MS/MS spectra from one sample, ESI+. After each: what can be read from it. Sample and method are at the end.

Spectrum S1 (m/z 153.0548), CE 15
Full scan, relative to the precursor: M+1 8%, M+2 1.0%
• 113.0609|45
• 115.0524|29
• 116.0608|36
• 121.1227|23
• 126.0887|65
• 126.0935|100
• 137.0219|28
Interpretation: Best ion formula, uncertain: C8H9O3+. Some main peaks are unassigned, so the spectrum may be mixed. Retention time: 2.1 min.

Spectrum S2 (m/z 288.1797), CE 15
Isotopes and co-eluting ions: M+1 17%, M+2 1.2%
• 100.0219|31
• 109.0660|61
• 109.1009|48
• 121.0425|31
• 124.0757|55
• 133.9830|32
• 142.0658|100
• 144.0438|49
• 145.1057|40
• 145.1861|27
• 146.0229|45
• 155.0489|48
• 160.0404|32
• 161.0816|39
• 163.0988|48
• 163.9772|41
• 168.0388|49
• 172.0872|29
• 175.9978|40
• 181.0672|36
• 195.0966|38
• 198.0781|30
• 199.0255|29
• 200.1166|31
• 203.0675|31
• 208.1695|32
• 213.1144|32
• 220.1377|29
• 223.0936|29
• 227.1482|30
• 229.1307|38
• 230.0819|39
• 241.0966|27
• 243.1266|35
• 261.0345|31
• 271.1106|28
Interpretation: Fragments with one fitting formula: 142.0658 C10H8N+, 109.0660 C7H9O+. Formula candidates: C14H26NO5+ 0.41. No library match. Retention time: 2.1 min.

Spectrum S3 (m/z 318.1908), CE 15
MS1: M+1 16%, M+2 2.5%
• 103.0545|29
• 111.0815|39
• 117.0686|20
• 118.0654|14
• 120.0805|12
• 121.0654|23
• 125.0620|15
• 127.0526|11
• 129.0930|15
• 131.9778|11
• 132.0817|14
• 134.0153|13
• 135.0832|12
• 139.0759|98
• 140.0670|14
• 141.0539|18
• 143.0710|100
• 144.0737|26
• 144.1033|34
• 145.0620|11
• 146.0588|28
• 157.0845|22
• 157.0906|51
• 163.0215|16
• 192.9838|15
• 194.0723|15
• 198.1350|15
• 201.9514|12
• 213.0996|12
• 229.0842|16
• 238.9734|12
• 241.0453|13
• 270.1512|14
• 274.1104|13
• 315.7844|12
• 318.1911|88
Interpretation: Probably CAR 8:1;O2, C15H27NO6, as [M+H]+. This scan alone may not settle the call. Confidence 0.73. Retention time: 2.2 min.
Peak formulas, by exact mass: 318.1911 precursor; 146.0588 C9H8NO+; 144.1033 C7H14NO2+; 143.0710 C7H11O3+; 141.0539 C7H9O3+; 139.0759 C8H11O2+; 132.0817 C9H10N+; 121.0654 C8H9O+; 120.0805 C8H10N+; 118.0654 C8H8N+; 117.0686 C9H9+; 111.0815 C7H11O+; 103.0545 C8H7+

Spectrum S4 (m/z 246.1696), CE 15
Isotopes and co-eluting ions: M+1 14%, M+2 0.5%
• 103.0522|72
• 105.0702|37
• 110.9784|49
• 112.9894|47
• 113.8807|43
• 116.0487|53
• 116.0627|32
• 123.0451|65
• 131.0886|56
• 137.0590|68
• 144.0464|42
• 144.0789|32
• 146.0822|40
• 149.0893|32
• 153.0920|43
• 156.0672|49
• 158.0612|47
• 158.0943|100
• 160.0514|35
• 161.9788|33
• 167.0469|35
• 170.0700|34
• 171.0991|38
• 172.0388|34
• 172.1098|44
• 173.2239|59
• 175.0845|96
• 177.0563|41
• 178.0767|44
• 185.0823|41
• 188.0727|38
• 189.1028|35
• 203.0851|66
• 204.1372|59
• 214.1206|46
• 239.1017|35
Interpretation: Best ion formula, uncertain: C12H24NO4+. Some main peaks are unassigned, so the spectrum may be mixed. Retention time: 2.2 min.

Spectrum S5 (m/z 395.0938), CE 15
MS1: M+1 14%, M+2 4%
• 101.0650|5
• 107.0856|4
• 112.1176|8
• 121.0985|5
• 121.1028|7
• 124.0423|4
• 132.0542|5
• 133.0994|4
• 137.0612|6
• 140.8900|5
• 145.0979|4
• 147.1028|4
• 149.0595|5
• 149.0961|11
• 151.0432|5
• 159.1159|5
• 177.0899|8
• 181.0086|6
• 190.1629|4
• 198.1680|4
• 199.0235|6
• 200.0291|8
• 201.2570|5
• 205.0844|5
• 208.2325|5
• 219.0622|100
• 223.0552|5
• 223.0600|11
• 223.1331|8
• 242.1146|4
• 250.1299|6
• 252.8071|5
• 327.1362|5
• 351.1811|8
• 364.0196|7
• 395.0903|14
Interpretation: Best ion formula, uncertain: C16H20NaO10+. This scan alone may not settle the call. Confidence 0.90. Retention time: 2.2 min.
Peak formulas, by exact mass: 223.1331 C13H19O3+; 223.0600 C11H11O5+; 219.0622 C10H12NaO4+; 199.0235 C8H7O6+; 149.0961 C10H13O+; 149.0595 C9H9O2+; 147.1028 C7H15O3+; 137.0612 C8H9O2+; 107.0856 C8H11+

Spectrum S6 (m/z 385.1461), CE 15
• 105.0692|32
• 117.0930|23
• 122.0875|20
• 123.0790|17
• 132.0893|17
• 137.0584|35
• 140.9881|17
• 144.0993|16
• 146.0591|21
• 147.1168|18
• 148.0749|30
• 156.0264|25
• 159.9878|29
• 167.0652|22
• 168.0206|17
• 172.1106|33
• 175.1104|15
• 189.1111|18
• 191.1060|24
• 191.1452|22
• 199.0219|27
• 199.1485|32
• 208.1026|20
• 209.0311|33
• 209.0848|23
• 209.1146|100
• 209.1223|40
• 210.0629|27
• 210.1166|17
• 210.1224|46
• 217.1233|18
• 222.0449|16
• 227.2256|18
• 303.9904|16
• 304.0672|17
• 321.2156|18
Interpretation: Best ion formula, uncertain: C16H26NaO9+. This scan alone may not settle the call. Confidence 0.80. The spectrum may be mixed. Retention time: 2.3 min.
Peak formulas, by exact mass: 217.1233 C14H17O2+; 209.1146 C10H18NaO3+; 209.0311 C6H9O8+; 199.1485 C15H19+; 199.0219 C6H8NaO6+; 189.1111 C9H17O4+; 147.1168 C11H15+; 123.0790 C6H12NaO+; 105.0692 C8H9+

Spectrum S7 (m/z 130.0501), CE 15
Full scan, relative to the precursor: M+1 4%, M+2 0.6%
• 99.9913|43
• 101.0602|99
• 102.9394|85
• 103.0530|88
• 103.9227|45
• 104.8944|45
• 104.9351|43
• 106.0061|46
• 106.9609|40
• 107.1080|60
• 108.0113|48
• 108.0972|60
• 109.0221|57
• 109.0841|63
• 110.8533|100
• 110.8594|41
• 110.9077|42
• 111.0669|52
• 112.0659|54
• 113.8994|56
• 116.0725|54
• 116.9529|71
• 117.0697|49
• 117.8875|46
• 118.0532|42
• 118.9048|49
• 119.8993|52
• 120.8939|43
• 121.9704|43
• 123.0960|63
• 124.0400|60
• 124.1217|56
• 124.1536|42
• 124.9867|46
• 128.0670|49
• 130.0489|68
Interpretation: Best ion formula, uncertain: C5H8NO3+. Some main peaks are unassigned, so the spectrum may be mixed. Retention time: 2.3 min.

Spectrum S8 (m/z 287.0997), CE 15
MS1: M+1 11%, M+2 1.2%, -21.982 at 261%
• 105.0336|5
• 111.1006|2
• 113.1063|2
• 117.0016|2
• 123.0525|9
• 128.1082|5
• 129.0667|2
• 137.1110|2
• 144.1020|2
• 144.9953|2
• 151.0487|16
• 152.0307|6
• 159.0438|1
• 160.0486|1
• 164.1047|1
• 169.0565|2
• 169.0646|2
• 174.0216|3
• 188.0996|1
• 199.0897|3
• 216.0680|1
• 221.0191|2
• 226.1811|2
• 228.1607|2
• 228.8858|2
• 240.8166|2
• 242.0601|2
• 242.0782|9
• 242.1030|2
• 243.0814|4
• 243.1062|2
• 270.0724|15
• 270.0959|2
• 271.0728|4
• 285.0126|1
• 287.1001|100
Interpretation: Tentatively Phenylacetylglutamine, NC(=O)CCC(NC(=O)Cc1ccccc1)C(=O)O or a related isomer (C13H16N2O4, [M+Na]+). Confidence 0.55. Retention time: 2.3 min.
Chance of each structure for C13H16N2O4 [M+Na]+: Phenylacetylglutamine, NC(=O)CCC(NC(=O)Cc1ccccc1)C(=O)O: 0.25; none of these: 0.75
Peak formulas, by exact mass: 287.1001 precursor; 270.0724 C13H13NNaO4+ (NH3 lost); 242.0782 C12H13NNaO3+ (CH3NO lost); 169.0646 C12H9O+; 159.0438 C10H7O2+; 152.0307 C5H7NNaO3+; 151.0487 C5H8N2NaO2+; 144.1020 C7H14NO2+; 128.1082 C7H14NO+; 123.0525 C4H8N2NaO+; 113.1063 C6H13N2+; 105.0336 C7H5O+

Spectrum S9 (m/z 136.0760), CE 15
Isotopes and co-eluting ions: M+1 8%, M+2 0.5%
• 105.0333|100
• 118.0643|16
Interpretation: Ion formula C8H10NO+; adduct and structure open. This scan alone may not settle the call. Confidence 0.93. Retention time: 2.3 min.
Peak formulas, by exact mass: 118.0643 C8H8N+ (H2O lost); 105.0333 C7H5O+ (CH5N lost)

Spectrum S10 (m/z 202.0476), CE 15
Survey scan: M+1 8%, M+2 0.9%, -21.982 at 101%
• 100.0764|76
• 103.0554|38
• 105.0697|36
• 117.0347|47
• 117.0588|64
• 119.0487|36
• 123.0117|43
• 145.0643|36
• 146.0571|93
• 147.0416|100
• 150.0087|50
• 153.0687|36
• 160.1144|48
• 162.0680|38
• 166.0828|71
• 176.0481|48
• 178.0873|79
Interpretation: Ion formula C9H9NNaO3+; adduct and structure open. This ion alone may not settle the call. Retention time: 2.4 min.

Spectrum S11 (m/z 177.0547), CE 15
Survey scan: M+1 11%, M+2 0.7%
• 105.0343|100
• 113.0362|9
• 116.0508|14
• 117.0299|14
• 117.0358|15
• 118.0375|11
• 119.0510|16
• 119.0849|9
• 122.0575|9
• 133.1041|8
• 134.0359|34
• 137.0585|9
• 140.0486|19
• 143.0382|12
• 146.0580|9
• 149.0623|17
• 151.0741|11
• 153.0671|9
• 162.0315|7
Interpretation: Best ion formula, uncertain: C10H9O3+. Confidence 0.64. Retention time: 2.4 min.
Peak formulas, by exact mass: 105.0343 C7H5O+ (C3H4O2 lost)

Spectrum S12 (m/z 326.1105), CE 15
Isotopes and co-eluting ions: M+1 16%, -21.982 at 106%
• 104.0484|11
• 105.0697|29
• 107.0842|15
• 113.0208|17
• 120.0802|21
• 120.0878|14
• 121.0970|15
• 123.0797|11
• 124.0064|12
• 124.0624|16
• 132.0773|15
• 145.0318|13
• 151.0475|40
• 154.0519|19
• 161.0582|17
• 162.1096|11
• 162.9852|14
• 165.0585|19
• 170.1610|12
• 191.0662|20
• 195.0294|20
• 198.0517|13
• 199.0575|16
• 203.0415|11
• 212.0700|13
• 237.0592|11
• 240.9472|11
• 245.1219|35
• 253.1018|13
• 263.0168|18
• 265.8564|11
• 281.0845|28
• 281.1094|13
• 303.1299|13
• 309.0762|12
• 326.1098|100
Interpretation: [M+Na]+ of C15H17N3O4, probably indol-3-ylacetylglutamine, NC(=O)CCC(NC(=O)Cc1c[nH]c2ccccc12)C(=O)O. This scan alone may not settle the call. Confidence 0.70. Retention time: 2.4 min.
Chance of each structure for C15H17N3O4 [M+Na]+: indol-3-ylacetylglutamine, NC(=O)CCC(NC(=O)Cc1c[nH]c2ccccc12)C(=O)O: 0.70; NC(=O)CCC(NC(=O)Cc1cc2ccccc2[nH]1)C(=O)O: 0.03; none of these: 0.27
Peak formulas, by exact mass: 326.1098 precursor; 203.0415 C8H8N2NaO3+; 161.0582 C8H10NaO2+; 151.0475 C5H8N2NaO2+; 123.0797 C8H11O+; 120.0802 C8H10N+; 113.0208 C3H6NaO3+; 105.0697 C8H9+

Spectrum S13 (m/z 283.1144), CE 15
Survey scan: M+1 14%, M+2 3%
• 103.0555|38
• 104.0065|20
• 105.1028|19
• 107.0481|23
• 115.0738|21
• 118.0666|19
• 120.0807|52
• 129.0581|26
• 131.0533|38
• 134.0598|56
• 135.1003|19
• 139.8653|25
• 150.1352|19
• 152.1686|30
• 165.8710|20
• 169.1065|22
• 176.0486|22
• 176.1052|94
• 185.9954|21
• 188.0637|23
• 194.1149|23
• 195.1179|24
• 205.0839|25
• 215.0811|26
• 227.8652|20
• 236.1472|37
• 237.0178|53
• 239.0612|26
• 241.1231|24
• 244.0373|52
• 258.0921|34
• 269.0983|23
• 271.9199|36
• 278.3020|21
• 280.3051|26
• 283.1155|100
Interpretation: Fragments with one fitting formula: 135.1003 C6H15O3+, 120.0807 C8H10N+, 105.1028 C4H13N2O+, 103.0555 C8H7+. Possible markers: 120.0807 (phenylalanine immonium). No confident formula. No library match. Retention time: 2.5 min.

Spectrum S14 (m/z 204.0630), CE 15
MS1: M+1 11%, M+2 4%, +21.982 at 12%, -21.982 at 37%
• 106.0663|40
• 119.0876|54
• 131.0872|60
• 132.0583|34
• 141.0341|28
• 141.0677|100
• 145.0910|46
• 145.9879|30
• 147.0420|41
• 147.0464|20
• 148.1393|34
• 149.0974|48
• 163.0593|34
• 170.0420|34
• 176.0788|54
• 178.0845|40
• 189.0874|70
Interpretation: Ion formula C9H11NNaO3+; adduct and structure open. This ion alone may not settle the call. Some main peaks are unassigned, so the spectrum may be mixed. Retention time: 2.6 min.

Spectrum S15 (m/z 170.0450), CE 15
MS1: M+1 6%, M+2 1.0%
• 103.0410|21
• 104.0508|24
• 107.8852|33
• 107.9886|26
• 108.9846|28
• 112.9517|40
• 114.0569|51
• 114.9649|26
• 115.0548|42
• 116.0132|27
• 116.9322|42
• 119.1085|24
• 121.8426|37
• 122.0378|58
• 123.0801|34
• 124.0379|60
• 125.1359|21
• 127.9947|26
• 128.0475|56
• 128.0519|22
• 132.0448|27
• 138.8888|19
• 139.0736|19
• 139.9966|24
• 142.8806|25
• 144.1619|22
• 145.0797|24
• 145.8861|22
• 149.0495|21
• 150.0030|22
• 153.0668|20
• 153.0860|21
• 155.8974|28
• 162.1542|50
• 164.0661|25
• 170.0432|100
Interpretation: Precursor loses 3 H2O to 116.0132. Fragments with one fitting formula: 104.0508 C7H6N+. No confident formula. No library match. Retention time: 2.6 min.

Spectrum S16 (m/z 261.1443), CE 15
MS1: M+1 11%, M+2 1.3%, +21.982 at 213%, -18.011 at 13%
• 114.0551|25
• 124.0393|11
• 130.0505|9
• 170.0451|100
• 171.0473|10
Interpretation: Best ion formula, uncertain: C11H21N2O5+. This ion alone may not settle the call. Some main peaks are unassigned, so the spectrum may be mixed. Retention time: 2.6 min.

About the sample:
Instrument: Waters SYNAPT G2-S
